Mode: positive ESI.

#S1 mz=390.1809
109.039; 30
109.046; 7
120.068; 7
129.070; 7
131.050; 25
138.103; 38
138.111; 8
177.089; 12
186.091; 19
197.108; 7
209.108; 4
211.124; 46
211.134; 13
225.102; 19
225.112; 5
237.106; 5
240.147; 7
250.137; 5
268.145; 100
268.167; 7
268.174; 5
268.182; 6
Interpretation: Tentative composition C23H24N3O3+. Confidence 0.64.
Possible structures for C23H23N3O3 [M+H]+ (probability): CN1CC(c2cn(C)cn2)C(C(OC(=O)c2ccccc2)c2ccccc2)C1=O: 23%; CN1CC(c2cn(C)cn2)C(C(C(=O)Oc2ccccc2)c2ccccc2)C1=O: 20%; CN1CC(c2cncn2C)C(C(OC(=O)c2ccccc2)c2ccccc2)C1=O: 18%; none of these: 39%
Peaks: 268.145 C16H18N3O+ (C7H6O2 lost); 225.102 C14H13N2O+ (C9H11NO2 lost); 211.124 C14H15N2+ (C9H9NO3 lost); 209.108 C14H13N2+ (C9H11NO3 lost); 186.091 C12H12NO+; 177.089 C9H11N3O+•; 138.103 C7H12N3+; 131.050 C9H7O+; 129.070 C10H9+; 109.039 C5H5N2O+

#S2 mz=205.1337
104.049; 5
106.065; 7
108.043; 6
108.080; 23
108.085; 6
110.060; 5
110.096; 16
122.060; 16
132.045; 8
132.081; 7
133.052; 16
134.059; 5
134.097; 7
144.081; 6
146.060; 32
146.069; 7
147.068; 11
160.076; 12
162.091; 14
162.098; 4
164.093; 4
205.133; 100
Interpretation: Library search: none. No confident formula. Precursor loses C2H7N to 160.076, C3H9N to 146.060. Low-mass fragments fit 164.093 C7H10N5+, 144.081 C10H10N+, 134.097 C9H12N+, 132.081 C9H10N+, 122.060 C7H8NO+, 110.096 C7H12N+, 110.060 C6H8NO+, 106.065 C7H8N+.
